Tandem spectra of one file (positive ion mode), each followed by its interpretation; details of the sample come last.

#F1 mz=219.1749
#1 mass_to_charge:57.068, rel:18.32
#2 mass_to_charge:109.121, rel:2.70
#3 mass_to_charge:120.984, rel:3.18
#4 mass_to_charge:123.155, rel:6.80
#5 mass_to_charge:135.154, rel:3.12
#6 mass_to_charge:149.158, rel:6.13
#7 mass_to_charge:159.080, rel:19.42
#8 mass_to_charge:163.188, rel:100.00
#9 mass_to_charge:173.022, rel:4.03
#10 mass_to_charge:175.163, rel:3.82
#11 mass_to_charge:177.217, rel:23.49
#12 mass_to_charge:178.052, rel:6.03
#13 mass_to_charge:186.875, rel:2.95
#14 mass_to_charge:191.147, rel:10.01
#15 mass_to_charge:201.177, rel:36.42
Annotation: Composition C15H23O+; not identified further. This scan alone may not settle the call. Some main peaks are unassigned, so the spectrum may be mixed. Elutes at 12.5 min.

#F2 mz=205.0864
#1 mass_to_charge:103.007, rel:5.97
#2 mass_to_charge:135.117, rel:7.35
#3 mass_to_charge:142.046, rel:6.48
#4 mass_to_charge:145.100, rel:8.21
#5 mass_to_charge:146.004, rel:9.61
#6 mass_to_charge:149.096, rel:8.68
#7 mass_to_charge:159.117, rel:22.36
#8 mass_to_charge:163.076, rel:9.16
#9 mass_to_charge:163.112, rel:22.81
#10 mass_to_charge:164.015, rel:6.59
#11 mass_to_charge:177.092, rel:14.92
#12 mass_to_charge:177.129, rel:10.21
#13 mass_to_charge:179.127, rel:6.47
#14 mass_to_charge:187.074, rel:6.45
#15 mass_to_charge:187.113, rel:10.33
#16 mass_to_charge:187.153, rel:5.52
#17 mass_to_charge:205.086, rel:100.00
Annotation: Ion formula probably C12H13O3+. This scan alone may not settle the call. Elutes at 12.7 min.

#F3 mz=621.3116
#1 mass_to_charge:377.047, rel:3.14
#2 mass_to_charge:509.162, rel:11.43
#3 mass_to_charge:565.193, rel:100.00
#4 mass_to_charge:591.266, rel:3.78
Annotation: Composition C33H51O7P2+; not identified further. This scan alone may not settle the call. Some main peaks are unassigned, so the spectrum may be mixed. Elutes at 12.8 min.

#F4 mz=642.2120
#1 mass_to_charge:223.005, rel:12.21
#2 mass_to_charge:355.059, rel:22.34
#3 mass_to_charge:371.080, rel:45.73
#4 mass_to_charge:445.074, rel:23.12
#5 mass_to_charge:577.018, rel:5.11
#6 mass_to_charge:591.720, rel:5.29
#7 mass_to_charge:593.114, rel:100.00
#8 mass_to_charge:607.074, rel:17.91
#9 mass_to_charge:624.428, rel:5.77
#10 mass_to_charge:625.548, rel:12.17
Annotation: Reads as siloxane background ion. This scan alone may not settle the call. Elutes at 13.0 min.

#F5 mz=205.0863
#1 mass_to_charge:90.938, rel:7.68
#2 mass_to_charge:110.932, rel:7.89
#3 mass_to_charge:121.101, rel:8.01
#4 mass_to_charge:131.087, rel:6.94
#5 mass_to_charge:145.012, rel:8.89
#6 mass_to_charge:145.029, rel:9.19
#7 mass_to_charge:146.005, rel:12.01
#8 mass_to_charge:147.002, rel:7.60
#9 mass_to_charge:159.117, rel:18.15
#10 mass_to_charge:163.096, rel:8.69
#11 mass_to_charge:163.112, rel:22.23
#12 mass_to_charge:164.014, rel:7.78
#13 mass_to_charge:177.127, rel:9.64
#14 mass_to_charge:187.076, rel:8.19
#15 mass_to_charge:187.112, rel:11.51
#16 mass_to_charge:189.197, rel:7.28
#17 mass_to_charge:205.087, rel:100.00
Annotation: Ion formula probably C12H13O3+. This scan alone may not settle the call. Elutes at 13.2 min.

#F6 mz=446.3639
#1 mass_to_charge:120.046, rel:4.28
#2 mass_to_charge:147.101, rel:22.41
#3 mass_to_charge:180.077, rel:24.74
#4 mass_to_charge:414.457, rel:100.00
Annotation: Composition C28H48NO3+; not identified further. This scan alone may not settle the call. Some main peaks are unassigned, so the spectrum may be mixed. Elutes at 13.5 min.

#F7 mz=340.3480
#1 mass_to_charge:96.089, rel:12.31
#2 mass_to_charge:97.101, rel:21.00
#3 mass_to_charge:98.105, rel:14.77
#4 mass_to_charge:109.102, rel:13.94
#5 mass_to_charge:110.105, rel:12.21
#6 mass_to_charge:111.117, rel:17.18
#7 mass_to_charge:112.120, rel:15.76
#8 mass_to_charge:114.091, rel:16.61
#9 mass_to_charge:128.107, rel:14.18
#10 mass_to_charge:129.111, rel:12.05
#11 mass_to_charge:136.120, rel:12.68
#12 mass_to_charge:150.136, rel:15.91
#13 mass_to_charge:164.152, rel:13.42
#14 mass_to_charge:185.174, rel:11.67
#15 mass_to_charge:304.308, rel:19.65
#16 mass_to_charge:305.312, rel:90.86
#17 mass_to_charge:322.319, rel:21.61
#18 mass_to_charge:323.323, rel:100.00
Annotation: Mass differences fit NH3 to 323.323, H2O + NH3 to 305.312. Low-mass fragments fit 128.107 C7H14NO+, 114.091 C6H12NO+, 111.117 C8H15+, 109.102 C8H13+, 97.101 C7H13+. No confident formula. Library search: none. Elutes at 13.8 min.

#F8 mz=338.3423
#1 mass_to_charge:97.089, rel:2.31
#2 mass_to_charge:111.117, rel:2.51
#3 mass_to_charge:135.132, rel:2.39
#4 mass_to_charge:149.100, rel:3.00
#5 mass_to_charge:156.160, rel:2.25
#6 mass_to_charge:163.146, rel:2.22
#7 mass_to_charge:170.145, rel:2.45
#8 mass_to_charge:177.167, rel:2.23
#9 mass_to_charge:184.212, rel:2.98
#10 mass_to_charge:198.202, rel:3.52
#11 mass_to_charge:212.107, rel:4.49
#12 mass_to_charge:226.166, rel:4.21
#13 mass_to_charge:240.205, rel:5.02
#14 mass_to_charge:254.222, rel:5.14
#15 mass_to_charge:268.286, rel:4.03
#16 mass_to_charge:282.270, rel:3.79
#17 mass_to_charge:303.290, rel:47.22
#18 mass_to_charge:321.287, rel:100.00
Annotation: Ion formula probably C22H44NO+. This scan alone may not settle the call. Some main peaks are unassigned, so the spectrum may be mixed. Elutes at 13.8 min.

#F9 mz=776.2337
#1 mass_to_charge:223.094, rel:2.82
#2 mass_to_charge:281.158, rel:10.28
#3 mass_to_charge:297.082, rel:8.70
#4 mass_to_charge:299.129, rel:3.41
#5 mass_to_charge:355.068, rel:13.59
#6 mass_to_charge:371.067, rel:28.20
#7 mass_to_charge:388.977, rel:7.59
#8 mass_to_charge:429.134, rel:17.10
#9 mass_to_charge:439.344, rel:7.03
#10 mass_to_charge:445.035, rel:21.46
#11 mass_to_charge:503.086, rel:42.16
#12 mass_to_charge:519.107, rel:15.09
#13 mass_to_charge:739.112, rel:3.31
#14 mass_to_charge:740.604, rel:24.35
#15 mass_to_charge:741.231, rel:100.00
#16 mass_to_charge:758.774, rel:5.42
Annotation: Reads as siloxane background ion. This scan alone may not settle the call. Elutes at 13.8 min.

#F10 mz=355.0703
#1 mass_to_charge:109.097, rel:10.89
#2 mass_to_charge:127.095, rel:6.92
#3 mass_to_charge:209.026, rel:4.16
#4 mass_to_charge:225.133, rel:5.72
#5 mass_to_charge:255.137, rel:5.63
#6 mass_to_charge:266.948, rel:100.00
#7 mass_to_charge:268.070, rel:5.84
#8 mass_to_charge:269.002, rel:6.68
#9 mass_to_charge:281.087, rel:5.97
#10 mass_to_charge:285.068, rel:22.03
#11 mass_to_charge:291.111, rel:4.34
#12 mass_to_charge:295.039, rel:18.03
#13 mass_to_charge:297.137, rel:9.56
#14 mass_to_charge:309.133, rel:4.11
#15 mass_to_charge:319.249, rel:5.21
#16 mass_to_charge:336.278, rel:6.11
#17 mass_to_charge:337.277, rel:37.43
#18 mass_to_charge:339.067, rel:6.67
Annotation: Reads as siloxane background ion. This scan alone may not settle the call. Elutes at 13.9 min.

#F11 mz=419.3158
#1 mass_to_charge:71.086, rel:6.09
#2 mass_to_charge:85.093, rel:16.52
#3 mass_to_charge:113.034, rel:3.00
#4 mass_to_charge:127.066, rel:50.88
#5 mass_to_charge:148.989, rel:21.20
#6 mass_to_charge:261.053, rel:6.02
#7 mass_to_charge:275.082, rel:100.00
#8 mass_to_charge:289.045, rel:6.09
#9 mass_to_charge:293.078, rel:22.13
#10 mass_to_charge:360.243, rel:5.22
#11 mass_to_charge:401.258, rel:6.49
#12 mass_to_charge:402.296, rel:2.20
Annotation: Ion formula probably C26H43O4+. This scan alone may not settle the call. Some main peaks are unassigned, so the spectrum may be mixed. Elutes at 13.9 min.

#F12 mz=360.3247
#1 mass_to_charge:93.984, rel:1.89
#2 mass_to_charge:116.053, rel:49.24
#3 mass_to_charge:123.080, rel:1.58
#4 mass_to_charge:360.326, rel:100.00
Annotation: Composition C22H43NNaO+; not identified further. This ion alone may not settle the call. Elutes at 13.9 min.

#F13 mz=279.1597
#1 mass_to_charge:149.024, rel:100.00, annotation:C8H5O3+
#2 mass_to_charge:279.158, rel:5.52, annotation:C16H23O4+ precursor
Annotation: [M+H]+ of C16H22O4; a weak lead is Diisobutyl phthalate, CC(C)COC(=O)c1ccccc1C(=O)OCC(C)C or something close to it. Class: Benzene and substituted derivatives. Elutes at 14.0 min.
Ranked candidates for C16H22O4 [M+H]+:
  Diisobutyl phthalate, CC(C)COC(=O)c1ccccc1C(=O)OCC(C)C 0.52
  Dibutyl phthalate, CCCCOC(=O)c1ccccc1C(=O)OCCCC 0.07
  MEHP, CCCCC(CC)COC(=O)c1ccccc1C(=O)O 0.04
  Octyl hydrogen phthalate, CCCCCCCCOC(=O)c1ccccc1C(=O)O 0.03
  none of these 0.34

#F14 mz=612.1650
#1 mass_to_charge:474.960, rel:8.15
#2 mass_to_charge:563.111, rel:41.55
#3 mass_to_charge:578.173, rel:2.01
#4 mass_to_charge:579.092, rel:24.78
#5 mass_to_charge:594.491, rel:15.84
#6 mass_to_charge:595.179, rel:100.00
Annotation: Reads as siloxane background ion. This scan alone may not settle the call. Elutes at 14.0 min.

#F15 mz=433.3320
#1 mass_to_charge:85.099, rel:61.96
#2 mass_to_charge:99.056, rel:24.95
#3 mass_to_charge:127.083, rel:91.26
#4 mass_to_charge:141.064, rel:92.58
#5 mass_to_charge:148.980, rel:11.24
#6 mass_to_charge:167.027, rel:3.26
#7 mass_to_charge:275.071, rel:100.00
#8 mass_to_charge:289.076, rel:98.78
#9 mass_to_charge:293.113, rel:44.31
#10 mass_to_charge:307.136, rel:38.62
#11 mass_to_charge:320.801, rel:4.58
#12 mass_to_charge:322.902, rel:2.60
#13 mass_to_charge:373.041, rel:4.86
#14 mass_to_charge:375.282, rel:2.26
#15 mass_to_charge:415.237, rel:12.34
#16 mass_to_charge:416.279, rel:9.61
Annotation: Ion formula probably C27H45O4+. This scan alone may not settle the call. Some main peaks are unassigned, so the spectrum may be mixed. Elutes at 14.1 min.

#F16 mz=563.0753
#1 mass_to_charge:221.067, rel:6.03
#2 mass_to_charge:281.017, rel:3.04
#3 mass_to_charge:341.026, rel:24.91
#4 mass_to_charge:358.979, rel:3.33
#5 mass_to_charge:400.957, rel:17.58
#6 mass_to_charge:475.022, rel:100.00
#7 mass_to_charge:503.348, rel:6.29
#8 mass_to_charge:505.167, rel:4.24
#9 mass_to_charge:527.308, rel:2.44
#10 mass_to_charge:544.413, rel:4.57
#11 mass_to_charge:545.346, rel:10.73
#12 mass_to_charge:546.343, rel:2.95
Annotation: Reads as siloxane background ion. This scan alone may not settle the call. Elutes at 14.1 min.

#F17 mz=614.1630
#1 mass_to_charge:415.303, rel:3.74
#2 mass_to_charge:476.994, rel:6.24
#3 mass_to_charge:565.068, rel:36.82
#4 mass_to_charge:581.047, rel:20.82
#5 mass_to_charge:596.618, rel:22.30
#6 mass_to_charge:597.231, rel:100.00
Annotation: Reads as siloxane background ion. This scan alone may not settle the call. Elutes at 14.1 min.

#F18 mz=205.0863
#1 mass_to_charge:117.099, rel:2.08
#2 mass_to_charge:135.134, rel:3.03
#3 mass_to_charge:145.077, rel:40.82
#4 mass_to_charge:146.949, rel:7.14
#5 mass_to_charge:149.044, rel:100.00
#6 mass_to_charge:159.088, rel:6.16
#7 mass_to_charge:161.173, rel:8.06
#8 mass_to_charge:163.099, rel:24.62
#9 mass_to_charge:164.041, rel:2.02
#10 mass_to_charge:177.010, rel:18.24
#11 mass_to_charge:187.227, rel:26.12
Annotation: Composition C12H13O3+; not identified further. This scan alone may not settle the call. Some main peaks are unassigned, so the spectrum may be mixed. Elutes at 14.1 min.

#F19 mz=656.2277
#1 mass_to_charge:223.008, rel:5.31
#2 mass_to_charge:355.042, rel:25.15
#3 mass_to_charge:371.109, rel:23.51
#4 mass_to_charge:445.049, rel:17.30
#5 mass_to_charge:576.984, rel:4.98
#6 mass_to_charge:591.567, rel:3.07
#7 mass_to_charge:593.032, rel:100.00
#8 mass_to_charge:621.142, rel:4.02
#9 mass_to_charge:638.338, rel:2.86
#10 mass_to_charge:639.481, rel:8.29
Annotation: Reads as siloxane background ion. This scan alone may not settle the call. Elutes at 14.1 min.

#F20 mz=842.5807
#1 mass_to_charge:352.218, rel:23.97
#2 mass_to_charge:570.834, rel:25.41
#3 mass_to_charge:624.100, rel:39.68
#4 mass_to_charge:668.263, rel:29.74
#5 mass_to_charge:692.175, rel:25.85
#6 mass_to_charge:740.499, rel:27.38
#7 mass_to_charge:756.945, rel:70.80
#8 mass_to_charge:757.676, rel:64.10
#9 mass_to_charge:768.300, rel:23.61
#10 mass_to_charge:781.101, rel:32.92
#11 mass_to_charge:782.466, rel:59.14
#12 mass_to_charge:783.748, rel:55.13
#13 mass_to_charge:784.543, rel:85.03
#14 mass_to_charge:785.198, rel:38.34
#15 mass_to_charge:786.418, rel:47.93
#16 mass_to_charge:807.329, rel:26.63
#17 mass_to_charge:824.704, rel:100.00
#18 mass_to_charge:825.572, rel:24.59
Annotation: Ion formula probably C50H76N5O6+. This ion alone may not settle the call. Elutes at 14.2 min.

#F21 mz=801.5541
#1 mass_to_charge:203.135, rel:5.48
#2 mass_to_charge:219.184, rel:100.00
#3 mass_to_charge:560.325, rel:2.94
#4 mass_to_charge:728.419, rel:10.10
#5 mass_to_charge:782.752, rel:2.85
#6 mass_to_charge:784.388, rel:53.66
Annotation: [M+NH4]+ of C48H69N3O6; best candidate, uncertain: Irganox 3114, CC(C)(C)c1cc(Cn2c(=O)n(Cc3cc(C(C)(C)C)c(O)c(C(C)(C)C)c3)c(=O)n(Cc3cc(C(C)(C)C)c(O)c(C(C)(C)C)c3)c2=O)cc(C(C)(C)C)c1O. Class: Benzene and substituted derivatives. This scan alone may not settle the call. Elutes at 14.2 min.
Ranked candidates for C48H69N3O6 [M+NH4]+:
  Irganox 3114, CC(C)(C)c1cc(Cn2c(=O)n(Cc3cc(C(C)(C)C)c(O)c(C(C)(C)C)c3)c(=O)n(Cc3cc(C(C)(C)C)c(O)c(C(C)(C)C)c3)c2=O)cc(C(C)(C)C)c1O 0.62
  none of these 0.38

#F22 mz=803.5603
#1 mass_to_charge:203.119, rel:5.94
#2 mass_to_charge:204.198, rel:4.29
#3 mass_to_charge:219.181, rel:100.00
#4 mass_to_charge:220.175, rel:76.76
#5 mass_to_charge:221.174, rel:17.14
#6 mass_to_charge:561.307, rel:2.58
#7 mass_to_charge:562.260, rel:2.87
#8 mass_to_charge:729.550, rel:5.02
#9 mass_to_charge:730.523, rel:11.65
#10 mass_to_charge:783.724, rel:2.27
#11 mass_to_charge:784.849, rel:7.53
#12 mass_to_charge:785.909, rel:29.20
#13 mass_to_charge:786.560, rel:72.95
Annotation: Ion formula probably C48H73N4O6+. What was isolated is the M+2 isotope of that ion. Elutes at 14.2 min.

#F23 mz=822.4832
#1 mass_to_charge:300.163, rel:2.41
#2 mass_to_charge:386.224, rel:8.07, annotation:C25H28N3O+
#3 mass_to_charge:518.323, rel:6.48, annotation:C28H44N3O6+
#4 mass_to_charge:550.428, rel:2.40
#5 mass_to_charge:604.328, rel:100.00, annotation:C34H49KN2O5+•
#6 mass_to_charge:737.112, rel:3.42
#7 mass_to_charge:764.149, rel:2.05
#8 mass_to_charge:766.577, rel:37.16
#9 mass_to_charge:804.497, rel:3.41
#10 mass_to_charge:805.832, rel:2.24
Annotation: Ion formula probably C48H69KN3O6+. This ion alone may not settle the call. Elutes at 14.2 min.

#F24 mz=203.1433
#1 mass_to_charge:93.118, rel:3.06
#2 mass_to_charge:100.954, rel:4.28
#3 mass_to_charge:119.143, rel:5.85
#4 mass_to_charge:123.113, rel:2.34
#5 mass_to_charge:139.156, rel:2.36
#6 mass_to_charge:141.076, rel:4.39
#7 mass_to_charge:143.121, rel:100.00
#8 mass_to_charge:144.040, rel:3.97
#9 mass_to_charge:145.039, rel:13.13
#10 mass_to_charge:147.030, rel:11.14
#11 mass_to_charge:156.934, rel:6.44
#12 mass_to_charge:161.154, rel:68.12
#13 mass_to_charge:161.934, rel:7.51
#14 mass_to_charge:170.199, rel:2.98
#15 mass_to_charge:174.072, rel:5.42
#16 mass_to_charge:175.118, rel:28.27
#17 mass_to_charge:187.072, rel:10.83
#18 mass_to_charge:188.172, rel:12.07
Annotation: No confident formula. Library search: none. Elutes at 14.3 min.

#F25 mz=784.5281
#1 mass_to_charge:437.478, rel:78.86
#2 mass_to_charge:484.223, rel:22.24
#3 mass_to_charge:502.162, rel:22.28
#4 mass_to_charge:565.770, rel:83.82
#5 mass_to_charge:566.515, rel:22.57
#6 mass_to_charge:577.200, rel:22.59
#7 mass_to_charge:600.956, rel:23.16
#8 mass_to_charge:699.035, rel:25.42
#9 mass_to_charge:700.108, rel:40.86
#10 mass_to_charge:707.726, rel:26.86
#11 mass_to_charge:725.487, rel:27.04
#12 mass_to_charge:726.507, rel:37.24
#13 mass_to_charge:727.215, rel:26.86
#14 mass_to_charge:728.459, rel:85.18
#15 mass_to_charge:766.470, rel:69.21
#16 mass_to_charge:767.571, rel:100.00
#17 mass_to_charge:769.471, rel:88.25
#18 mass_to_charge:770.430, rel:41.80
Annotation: Ion formula probably C48H70N3O6+. This ion alone may not settle the call. Elutes at 14.3 min.

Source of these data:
Organism or sample type: Homo sapiens
MS platform: LTQ Velos ETD
Preparation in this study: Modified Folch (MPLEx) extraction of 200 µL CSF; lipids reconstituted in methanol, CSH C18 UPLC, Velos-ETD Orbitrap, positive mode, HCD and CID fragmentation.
Sample metadata: method: lipidomics LC-MS/MS positive mode; clinical group: reference population (no known metabolic disease); material: cerebrospinal fluid
Study: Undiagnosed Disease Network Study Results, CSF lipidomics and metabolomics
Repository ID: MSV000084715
